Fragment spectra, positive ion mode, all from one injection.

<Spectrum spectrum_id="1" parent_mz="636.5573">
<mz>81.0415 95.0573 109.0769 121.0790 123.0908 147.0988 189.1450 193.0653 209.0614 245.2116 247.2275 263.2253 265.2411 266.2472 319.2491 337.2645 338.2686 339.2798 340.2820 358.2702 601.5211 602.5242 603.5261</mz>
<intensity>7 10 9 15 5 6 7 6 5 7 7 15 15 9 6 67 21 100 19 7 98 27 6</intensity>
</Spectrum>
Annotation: Best ion formula, uncertain: C39H74NO5+. Retention time: 8.8 min.

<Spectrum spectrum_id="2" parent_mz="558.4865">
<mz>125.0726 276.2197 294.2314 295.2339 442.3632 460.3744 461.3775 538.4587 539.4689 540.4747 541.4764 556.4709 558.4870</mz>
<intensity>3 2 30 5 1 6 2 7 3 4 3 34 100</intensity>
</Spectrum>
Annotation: Precursor loses H2O to 540.4747. Tentative formulas, best first: C31H64N3O5+ 0.08. Retention time: 8.1 min.

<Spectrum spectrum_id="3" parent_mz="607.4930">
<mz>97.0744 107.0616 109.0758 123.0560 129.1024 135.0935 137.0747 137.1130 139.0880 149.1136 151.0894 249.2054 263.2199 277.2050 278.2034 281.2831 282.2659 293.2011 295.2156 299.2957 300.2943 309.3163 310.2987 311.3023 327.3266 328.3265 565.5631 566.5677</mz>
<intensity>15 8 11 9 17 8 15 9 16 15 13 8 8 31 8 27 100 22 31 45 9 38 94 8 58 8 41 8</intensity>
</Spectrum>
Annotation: Small ions: 129.1024 C6H13N2O+, 109.0758 C6H9N2+. Retention time: 7.4 min.

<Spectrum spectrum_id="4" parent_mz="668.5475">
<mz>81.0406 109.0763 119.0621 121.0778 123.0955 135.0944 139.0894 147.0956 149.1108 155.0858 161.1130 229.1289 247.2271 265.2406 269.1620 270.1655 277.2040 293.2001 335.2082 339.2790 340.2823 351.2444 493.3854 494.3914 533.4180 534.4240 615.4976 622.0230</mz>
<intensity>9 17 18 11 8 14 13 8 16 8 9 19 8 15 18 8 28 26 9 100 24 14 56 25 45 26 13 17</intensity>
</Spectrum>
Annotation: Small ions: 155.0858 C12H11+, 109.0763 C6H9N2+. Retention time: 7.3 min.

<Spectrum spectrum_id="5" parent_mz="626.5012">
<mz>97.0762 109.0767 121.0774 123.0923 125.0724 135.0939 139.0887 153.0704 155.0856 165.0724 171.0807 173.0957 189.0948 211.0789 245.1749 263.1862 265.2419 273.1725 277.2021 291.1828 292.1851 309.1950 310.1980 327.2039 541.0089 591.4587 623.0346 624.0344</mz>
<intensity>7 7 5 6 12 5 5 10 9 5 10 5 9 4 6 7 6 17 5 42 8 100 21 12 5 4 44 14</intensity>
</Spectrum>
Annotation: Small ions: 155.0856 C12H11+, 123.0923 C7H11N2+, 109.0767 C6H9N2+, 97.0762 C5H9N2+. Retention time: 7.0 min.

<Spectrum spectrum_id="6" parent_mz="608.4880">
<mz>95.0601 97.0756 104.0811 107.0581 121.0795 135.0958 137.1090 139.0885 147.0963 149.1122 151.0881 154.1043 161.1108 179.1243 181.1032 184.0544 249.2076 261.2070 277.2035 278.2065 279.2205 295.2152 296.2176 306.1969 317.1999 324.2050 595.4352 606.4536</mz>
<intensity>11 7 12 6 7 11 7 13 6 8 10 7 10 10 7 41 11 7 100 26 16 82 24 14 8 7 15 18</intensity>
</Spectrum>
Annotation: Small ions: 104.0811 C3H10N3O+, 97.0756 C5H9N2+, 95.0601 C5H7N2+. Retention time: 6.6 min.

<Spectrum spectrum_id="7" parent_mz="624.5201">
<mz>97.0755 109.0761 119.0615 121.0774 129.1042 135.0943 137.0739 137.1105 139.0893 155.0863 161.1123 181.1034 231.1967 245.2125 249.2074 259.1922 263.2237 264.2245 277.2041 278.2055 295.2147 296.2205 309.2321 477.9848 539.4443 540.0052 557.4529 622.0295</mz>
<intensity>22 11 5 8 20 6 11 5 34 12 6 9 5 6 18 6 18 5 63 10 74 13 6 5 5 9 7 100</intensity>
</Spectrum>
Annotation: Small ions: 155.0863 C12H11+, 109.0761 C6H9N2+, 97.0755 C5H9N2+. Retention time: 7.3 min.

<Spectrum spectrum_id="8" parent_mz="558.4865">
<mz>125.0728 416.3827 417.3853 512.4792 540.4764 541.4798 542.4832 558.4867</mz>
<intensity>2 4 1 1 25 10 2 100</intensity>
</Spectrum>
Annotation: Precursor loses H2O to 540.4764. Tentative formulas, best first: C31H64N3O5+ 0.14. Retention time: 8.6 min.

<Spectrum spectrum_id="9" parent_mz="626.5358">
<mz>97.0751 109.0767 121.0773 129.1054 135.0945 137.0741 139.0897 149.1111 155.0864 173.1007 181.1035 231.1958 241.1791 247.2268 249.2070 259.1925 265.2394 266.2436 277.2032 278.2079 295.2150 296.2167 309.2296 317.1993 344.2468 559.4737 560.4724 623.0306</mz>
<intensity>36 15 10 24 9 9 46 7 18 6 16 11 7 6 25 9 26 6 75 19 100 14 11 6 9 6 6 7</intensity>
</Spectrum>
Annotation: Small ions: 109.0767 C6H9N2+, 97.0751 C5H9N2+. Retention time: 7.7 min.

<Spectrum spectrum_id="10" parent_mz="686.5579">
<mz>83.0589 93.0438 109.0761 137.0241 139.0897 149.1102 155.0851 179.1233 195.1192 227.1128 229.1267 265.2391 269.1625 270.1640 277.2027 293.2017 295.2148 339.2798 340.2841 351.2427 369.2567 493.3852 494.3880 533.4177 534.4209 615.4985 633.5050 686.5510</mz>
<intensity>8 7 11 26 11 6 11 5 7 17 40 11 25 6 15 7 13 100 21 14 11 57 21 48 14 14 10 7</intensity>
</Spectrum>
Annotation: Small ions: 155.0851 C12H11+, 109.0761 C6H9N2+. Retention time: 6.6 min.

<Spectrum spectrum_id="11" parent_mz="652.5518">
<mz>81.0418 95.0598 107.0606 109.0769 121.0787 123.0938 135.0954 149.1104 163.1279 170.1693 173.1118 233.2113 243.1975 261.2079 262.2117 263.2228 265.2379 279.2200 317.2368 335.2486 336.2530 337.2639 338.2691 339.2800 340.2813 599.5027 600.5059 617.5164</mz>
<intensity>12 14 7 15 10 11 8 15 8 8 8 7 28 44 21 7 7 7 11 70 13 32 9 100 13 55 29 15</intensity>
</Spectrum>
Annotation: Small ions: 109.0769 C6H9N2+, 107.0606 C6H7N2+, 95.0598 C5H7N2+. Retention time: 7.5 min.

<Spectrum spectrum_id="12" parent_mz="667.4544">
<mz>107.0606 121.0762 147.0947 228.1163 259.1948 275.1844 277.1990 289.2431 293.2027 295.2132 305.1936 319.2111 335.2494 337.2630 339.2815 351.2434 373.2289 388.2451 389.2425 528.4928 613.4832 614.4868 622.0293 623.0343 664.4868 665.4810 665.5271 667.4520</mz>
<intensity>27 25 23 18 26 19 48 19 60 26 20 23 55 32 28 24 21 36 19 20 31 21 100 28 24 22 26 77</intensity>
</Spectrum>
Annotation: Small ions: 121.0762 C7H9N2+, 107.0606 C6H7N2+. Retention time: 6.8 min.

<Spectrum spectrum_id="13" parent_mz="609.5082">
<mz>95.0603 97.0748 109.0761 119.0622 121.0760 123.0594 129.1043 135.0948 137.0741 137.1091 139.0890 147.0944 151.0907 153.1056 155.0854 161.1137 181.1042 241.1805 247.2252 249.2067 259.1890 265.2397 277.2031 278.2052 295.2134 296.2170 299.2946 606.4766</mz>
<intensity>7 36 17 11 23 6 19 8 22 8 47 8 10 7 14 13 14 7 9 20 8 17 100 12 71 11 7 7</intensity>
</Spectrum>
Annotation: Small ions: 155.0854 C12H11+, 121.0760 C7H9N2+, 109.0761 C6H9N2+, 95.0603 C5H7N2+. Retention time: 7.7 min.

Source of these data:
Species named by the depositors: Several mushrooms species
MS platform: impact HD
Setting: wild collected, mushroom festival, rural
Extract: methanol
Material: mushroom fruiting body tissue
Title: Mount Pisgah Mushrooms 2019 Samples
